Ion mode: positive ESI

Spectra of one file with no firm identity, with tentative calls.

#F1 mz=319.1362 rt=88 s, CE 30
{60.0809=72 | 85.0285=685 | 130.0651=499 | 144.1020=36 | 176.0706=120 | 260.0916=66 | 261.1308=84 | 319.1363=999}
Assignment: By mass alone: 144.1020 C7H14NO2+, 130.0651 C9H8N+, 85.0285 C4H5O2+, 60.0809 C3H10N+. Commonly read as 130.0651 (indole methylene), 85.0285 (the acylcarnitine marker), though other structures fit. Formula: undetermined. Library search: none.

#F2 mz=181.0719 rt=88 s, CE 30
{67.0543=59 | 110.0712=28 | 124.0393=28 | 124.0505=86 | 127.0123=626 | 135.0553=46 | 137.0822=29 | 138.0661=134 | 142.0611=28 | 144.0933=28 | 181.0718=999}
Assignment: Likely formula C7H8N4O2 ([M+H]+, ion C7H9N4O2+).

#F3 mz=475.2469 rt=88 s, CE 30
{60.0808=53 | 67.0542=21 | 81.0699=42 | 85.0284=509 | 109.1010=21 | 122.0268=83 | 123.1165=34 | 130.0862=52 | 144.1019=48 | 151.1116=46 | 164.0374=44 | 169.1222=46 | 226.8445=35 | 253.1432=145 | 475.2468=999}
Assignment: Likely formula C22H38N2O7S ([M+H]+, ion C22H39N2O7S+).
Ranked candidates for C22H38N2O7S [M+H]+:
- 15% CCCCCC=CC(CC(=O)OC(CC(=O)[O-])C[N+](C)(C)C)SCC(NC(C)=O)C(=O)O (in silico)
- 85% not listed
Assigned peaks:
- 60.0808 = C3H10N+
- 67.0542 = C5H7+
- 81.0699 = C6H9+
- 85.0284 = C4H5O2+
- 109.1010 = C8H13+
- 122.0268 = C3H8NO2S+
- 123.1165 = C9H15+
- 130.0862 = C6H12NO2+
- 144.1019 = C7H14NO2+
- 151.1116 = C10H15O+
- 164.0374 = C5H10NO3S+
- 169.1222 = C10H17O2+
- 253.1432 = C14H21O4+
- 475.2468 = C22H39N2O7S+ (precursor)

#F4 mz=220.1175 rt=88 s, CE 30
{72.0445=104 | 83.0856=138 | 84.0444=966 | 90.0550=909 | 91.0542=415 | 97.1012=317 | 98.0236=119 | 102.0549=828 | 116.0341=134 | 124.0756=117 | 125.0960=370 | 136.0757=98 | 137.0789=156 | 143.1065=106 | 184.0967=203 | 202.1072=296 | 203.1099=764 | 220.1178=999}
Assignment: Tentatively pantothenic acid, CC(C)(CO)C(O)C(=O)NCCC(=O)O or a related isomer (C9H17NO5, [M+H]+).
Ranked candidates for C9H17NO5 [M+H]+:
- 26% pantothenic acid, CC(C)(CO)C(O)C(=O)NCCC(=O)O
- 74% not listed
Assigned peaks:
- 72.0445 = C3H6NO+
- 83.0856 = C6H11+
- 84.0444 = C4H6NO+
- 90.0550 = C3H8NO2+
- 91.0542 = C7H7+
- 97.1012 = C7H13+
- 98.0236 = C4H4NO2+
- 102.0549 = C4H8NO2+
- 116.0341 = C4H6NO3+
- 124.0756 = C7H10NO+ loss of C2H8O4
- 125.0960 = C8H13O+ loss of CH5NO4
- 136.0757 = C8H10NO+ loss of CH8O4
- 143.1065 = C8H15O2+ loss of CH3NO3
- 184.0967 = C9H14NO3+ loss of 2 H2O
- 202.1072 = C9H16NO4+ loss of H2O
- 220.1178 = C9H18NO5+ (precursor)

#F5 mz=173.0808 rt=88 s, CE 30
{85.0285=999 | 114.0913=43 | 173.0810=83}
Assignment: Best ion formula, uncertain: C8H13O4+. Possibly formed in the source.
Assigned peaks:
- 85.0285 = C4H5O2+ loss of C4H8O2
- 173.0810 = C8H13O4+ (precursor)

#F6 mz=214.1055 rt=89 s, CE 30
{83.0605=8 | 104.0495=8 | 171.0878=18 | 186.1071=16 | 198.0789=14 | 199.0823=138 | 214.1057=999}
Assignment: Composition C13H13N2O+; not identified further. The selected precursor is its M+1 isotope peak.

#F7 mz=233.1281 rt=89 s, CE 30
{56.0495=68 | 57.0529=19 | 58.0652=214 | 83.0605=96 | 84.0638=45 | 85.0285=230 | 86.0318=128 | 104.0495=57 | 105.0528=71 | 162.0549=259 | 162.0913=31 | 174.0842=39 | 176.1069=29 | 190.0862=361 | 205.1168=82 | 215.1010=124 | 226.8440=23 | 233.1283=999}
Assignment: Tentatively Horsfiline, COc1ccc2c(c1)C1(CCN(C)C1)C(=O)N2 or a related isomer (C13H16N2O2, [M+H]+).
Ranked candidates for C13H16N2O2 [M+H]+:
- 16% Horsfiline, COc1ccc2c(c1)C1(CCN(C)C1)C(=O)N2
- 3% 5-methoxyspiro[1H-indole-3,4'-piperidine]-2-one, COc1ccc2c(c1)C1(CCNCC1)C(=O)N2
- 3% COc1ccc2c(c1)CC1CNCCN1C2=O
- 78% not listed
Assigned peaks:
- 56.0495 = C3H6N+
- 58.0652 = C3H8N+
- 83.0605 = C4H7N2+
- 85.0285 = C4H5O2+
- 104.0495 = C7H6N+
- 162.0549 = C9H8NO2+ loss of C4H9N
- 162.0913 = C10H12NO+ loss of C3H5NO
- 176.1069 = C11H14NO+ loss of C2H3NO
- 190.0862 = C11H12NO2+ loss of C2H5N
- 233.1283 = C13H17N2O2+ (precursor)

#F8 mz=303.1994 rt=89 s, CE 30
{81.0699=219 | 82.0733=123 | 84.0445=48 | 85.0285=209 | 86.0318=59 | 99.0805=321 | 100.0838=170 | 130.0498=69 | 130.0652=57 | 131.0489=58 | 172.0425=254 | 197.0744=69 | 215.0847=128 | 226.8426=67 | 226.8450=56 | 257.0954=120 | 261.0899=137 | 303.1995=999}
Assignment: Composition C15H28NO5+; not identified further. The selected precursor is its M+1 isotope peak.

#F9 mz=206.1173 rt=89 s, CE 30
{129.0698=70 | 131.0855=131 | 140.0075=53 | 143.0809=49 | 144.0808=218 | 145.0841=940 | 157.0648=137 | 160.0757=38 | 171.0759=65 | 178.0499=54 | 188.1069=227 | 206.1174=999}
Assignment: Likely formula C12H15NO2 ([M+H]+, ion C12H16NO2+).

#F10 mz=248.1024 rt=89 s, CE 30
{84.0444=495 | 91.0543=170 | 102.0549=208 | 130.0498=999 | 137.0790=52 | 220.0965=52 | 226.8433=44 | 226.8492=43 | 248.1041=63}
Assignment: Likely formula C12H13N3O3 ([M+H]+, ion C12H14N3O3+).
Assigned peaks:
- 84.0444 = C4H6NO+
- 91.0543 = C7H7+
- 102.0549 = C4H8NO2+
- 130.0498 = C5H8NO3+
- 248.1041 = C12H14N3O3+ (precursor)

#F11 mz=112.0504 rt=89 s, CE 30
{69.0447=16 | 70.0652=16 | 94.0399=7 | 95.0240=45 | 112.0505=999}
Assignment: [M+H]+ of C4H5N3O, probably Cytosine, N=c1ccnc(O)[nH]1.
Ranked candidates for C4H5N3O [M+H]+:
- 82% Cytosine, N=c1ccnc(O)[nH]1
- 18% not listed
Assigned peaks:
- 69.0447 = C3H5N2+ loss of HNCO
- 94.0399 = C4H4N3+ loss of H2O
- 95.0240 = C4H3N2O+ loss of NH3
- 112.0505 = C4H6N3O+ (precursor)

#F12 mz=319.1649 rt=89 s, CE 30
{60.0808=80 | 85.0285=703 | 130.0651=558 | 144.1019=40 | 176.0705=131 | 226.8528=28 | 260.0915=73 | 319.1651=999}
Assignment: [M+H]+ of C17H22N2O4, probably C[N+](C)(C)CC(CC(=O)[O-])OC(=O)Cc1c[nH]c2ccccc12.
Ranked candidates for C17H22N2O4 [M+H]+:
- 71% C[N+](C)(C)CC(CC(=O)[O-])OC(=O)Cc1c[nH]c2ccccc12
- 29% not listed
Assigned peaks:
- 60.0808 = C3H10N+ protonated trimethylamine
- 85.0285 = C4H5O2+ acylcarnitine marker
- 130.0651 = C9H8N+ indolylmethyl (quinolinium)
- 144.1019 = C7H14NO2+
- 176.0705 = C10H10NO2+
- 260.0915 = C14H14NO4+ loss of C3H9N
- 319.1651 = C17H23N2O4+ (precursor)

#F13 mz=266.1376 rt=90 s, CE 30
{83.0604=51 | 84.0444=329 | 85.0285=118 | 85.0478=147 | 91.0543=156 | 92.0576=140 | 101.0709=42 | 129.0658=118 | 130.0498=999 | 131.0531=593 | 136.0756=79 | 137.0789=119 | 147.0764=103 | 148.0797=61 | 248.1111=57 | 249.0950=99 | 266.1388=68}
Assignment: By mass alone: 136.0756 C8H10NO+, 130.0498 C5H8NO3+, 129.0658 C5H9N2O2+, 91.0543 C7H7+, 85.0285 C4H5O2+, 84.0444 C4H6NO+, 83.0604 C4H7N2+. Commonly read as 91.0543 (benzyl or tropylium), 84.0444 (glutamate or glutamine fragment), though other structures fit. Formula: undetermined. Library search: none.

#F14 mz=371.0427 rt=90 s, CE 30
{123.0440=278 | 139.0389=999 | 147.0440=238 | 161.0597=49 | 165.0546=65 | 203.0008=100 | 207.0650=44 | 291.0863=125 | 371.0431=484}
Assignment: Likely formula C15H14O9S ([M+H]+, ion C15H15O9S+).
Ranked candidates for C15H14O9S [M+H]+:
- 6% Catechin 3'-sulfate, O=S(=O)(O)Oc1cc(C2Oc3cc(O)cc(O)c3CC2O)ccc1O
- 4% Catechin 4'-sulfate, O=S(=O)(O)Oc1ccc(C2Oc3cc(O)cc(O)c3CC2O)cc1O
- 90% not listed
Assigned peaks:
- 123.0440 = C7H7O2+
- 139.0389 = C7H7O3+
- 147.0440 = C9H7O2+
- 161.0597 = C10H9O2+
- 165.0546 = C9H9O3+
- 203.0008 = C7H7O5S+
- 207.0650 = C11H11O4+
- 291.0863 = C15H15O6+ loss of SO3
- 371.0431 = C15H15O9S+ (precursor)

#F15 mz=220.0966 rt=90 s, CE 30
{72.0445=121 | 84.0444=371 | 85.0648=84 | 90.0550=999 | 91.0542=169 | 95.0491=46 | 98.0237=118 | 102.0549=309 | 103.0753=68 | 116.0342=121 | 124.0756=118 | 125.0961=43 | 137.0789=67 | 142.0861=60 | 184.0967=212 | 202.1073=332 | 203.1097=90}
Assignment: Best ion formula, uncertain: C12H14NO3+.
Assigned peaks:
- 72.0445 = C3H6NO+
- 84.0444 = C4H6NO+
- 85.0648 = C5H9O+
- 90.0550 = C3H8NO2+
- 91.0542 = C7H7+
- 95.0491 = C6H7O+
- 98.0237 = C4H4NO2+
- 102.0549 = C4H8NO2+
- 116.0342 = C4H6NO3+
- 124.0756 = C7H10NO+ loss of C5H4O2
